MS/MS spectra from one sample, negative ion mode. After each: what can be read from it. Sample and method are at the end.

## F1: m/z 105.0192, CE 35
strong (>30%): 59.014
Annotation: Precursor loses CH2O2 to 59.014. Best ion formula, uncertain: C3H5O4-. (p = 0.82). tR 17.0 min.

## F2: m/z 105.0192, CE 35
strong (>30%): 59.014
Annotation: Precursor loses CH2O2 to 59.014. The ion is C3H5O4-. A better scan would help confirm this. (p = 0.98). tR 17.2 min.

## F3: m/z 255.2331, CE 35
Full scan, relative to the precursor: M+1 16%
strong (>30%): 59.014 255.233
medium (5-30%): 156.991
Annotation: The ion is C16H31O2-. A better scan would help confirm this. (p = 0.98). tR 17.2 min.
Ranked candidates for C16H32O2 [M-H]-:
Tetradecyl acetate, CCCCCCCCCCCCCCOC(C)=O: 22%
tetradecan-2-yl acetate, CCCCCCCCCCCCC(C)OC(C)=O: 4%
tetradecan-6-yl acetate, CCCCCCCCC(CCCCC)OC(C)=O: 3%
tetradecan-7-yl acetate, CCCCCCCC(CCCCCC)OC(C)=O: 3%
none of these: 68%

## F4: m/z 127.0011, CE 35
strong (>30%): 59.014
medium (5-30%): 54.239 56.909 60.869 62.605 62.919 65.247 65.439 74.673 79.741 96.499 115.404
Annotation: Best ion formula, uncertain: C3H4NaO4-. Another ion of the same compound would help confirm this. Some main peaks are unassigned, so the spectrum may be mixed. tR 17.2 min.

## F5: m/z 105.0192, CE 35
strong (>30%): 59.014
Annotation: Precursor loses CH2O2 to 59.014. The ion is C3H5O4-. A better scan would help confirm this. (p = 0.98). tR 17.1 min.

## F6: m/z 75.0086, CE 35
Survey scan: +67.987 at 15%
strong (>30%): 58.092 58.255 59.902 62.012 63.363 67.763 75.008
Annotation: Best ion formula, uncertain: C2H3O3-. May be an in-source fragment. Some main peaks are unassigned, so the spectrum may be mixed. tR 17.1 min.

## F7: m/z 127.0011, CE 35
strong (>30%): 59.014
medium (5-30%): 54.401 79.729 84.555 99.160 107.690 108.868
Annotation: Best ion formula, uncertain: C3H4NaO4-. Another ion of the same compound would help confirm this. Some main peaks are unassigned, so the spectrum may be mixed. tR 17.1 min.

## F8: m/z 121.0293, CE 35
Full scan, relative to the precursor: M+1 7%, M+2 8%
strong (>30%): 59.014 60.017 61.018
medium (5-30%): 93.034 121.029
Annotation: Likely formula C7H6O2 ([M-H]-, ion C7H5O2-). tR 17.1 min.

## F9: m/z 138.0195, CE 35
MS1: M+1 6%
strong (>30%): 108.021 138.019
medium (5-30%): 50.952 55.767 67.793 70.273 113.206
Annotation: The ion is C6H4NO3-. A better scan would help confirm this. tR 17.1 min.

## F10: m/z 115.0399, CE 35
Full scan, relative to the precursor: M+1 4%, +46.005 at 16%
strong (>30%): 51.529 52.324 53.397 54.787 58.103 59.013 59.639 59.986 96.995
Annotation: The ion is C5H7O3-. A better scan would help confirm this. Some main peaks are unassigned, so the spectrum may be mixed. tR 17.2 min.

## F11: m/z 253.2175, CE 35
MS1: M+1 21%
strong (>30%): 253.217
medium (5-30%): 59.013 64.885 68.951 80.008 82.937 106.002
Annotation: Best ion formula, uncertain: C16H29O2-. tR 17.0 min.

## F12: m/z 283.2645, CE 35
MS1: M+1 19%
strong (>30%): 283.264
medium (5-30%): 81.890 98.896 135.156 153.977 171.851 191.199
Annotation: Best ion formula, uncertain: C18H35O2-. tR 17.0 min.

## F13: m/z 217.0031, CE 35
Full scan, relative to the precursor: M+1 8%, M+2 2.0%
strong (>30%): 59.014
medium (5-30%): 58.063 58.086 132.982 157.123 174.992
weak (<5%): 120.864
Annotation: Precursor loses C2H2O to 174.992. No confident formula. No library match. tR 17.1 min.

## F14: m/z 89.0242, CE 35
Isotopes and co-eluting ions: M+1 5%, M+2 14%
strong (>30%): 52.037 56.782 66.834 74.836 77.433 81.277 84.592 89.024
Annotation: The ion is C3H5O3-. May be an in-source fragment. Some main peaks are unassigned, so the spectrum may be mixed. tR 17.1 min.

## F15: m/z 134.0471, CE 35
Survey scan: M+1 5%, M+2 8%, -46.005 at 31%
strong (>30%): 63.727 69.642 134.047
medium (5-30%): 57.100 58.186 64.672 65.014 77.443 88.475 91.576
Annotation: The ion is C5H4N5-. A better scan would help confirm this. Some main peaks are unassigned, so the spectrum may be mixed. tR 17.1 min.

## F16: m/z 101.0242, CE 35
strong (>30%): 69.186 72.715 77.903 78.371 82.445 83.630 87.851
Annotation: The ion is C4H5O3-. A better scan would help confirm this. Some main peaks are unassigned, so the spectrum may be mixed. tR 17.2 min.

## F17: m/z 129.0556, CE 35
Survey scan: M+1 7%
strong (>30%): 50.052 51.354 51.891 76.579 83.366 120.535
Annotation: The ion is C6H9O3-. A better scan would help confirm this. Some main peaks are unassigned, so the spectrum may be mixed. tR 17.1 min.

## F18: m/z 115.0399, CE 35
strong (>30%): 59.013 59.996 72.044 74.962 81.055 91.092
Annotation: The ion is C5H7O3-. A better scan would help confirm this. Some main peaks are unassigned, so the spectrum may be mixed. The spectrum may be mixed. tR 17.1 min.

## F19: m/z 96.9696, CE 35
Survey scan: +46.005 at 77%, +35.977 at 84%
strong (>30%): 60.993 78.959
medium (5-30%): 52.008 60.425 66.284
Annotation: Precursor loses H2O to 78.959, HCl to 60.993. The ion is CH2ClO3-. A better scan would help confirm this. (p = 0.93). tR 17.2 min.

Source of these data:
Organism: Vibrio cholerae
Instrument: Thermo Fusion Orbitrap
Study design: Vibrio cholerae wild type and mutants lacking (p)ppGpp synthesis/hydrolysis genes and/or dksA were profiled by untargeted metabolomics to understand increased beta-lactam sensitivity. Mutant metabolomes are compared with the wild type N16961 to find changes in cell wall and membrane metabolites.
Method: hilic neg
Strain: N16961 background
Material: bacterial cells
Run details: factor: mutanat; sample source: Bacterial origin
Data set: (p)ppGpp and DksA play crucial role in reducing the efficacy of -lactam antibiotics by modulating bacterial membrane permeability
